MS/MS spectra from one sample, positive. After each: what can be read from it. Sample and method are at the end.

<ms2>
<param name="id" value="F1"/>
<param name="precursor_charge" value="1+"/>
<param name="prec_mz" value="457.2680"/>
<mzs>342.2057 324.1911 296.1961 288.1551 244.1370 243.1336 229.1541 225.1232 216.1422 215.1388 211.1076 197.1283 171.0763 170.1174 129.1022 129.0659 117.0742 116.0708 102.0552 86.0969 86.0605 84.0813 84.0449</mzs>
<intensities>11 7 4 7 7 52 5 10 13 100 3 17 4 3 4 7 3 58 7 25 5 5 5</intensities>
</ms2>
Small ions: 129.0659 C5H9N2O2+, 116.0708 C5H10NO2+, 102.0552 C4H8NO2+, 86.0969 C5H12N+, 86.0605 C4H8NO+, 84.0813 C5H10N+, 84.0449 C4H6NO+. RT 1.7 min.

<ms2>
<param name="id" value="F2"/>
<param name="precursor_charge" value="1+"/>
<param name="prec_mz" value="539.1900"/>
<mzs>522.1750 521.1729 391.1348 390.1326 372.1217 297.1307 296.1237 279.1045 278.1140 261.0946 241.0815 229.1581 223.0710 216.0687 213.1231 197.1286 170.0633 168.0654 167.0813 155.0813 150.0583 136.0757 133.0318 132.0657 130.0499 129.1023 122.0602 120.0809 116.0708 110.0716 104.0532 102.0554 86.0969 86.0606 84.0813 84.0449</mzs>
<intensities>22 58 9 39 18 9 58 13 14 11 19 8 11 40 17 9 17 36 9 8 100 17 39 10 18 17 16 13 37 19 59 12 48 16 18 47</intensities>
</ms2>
Small ions: 168.0654 C8H10NO3+, 167.0813 C8H11N2O2+, 155.0813 C7H11N2O2+, 136.0757 C8H10NO+, 132.0657 C5H10NO3+, 130.0499 C5H8NO3+, 129.1023 C6H13N2O+, 122.0602 C7H8NO+, 120.0809 C8H10N+, 116.0708 C5H10NO2+, 110.0716 C5H8N3+, 102.0554 C4H8NO2+, 86.0969 C5H12N+, 86.0606 C4H8NO+, 84.0813 C5H10N+, 84.0449 C4H6NO+. RT 1.7 min.

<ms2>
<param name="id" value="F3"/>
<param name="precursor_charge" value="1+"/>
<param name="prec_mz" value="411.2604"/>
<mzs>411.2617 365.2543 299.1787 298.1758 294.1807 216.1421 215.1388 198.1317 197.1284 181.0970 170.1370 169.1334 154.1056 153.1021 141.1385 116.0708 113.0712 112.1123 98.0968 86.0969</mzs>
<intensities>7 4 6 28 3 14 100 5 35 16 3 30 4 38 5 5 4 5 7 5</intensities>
<ann>"C20H35N4O5+ precursor" "" "" "C14H24N3O4+" "" "" "C10H19N2O3+" "" "C10H17N2O2+" "C9H13N2O2+" "" "C9H17N2O+" "" "C8H13N2O+" "C8H17N2+" "C5H10NO2+" "" "C7H14N+" "C6H12N+" "C5H12N+"</ann>
</ms2>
Ion C20H35N4O5+, likely [M+H]+ of C20H34N4O5; structure open. RT 1.7 min.

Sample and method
Sample origin: Rothia sp.
Acquired on: Q-Exactive
Preparation in this study: Methanol extracts of Rothia isolates analysed by non-targeted LC-MS/MS on a Q-Exactive.
This injection: extract: methanol; strain: isolate 32
Dataset: Rothia Isolates
Tags: Metabolic profile, Rothia, Valinomycin, non-targeted LC-MS/MS
Repository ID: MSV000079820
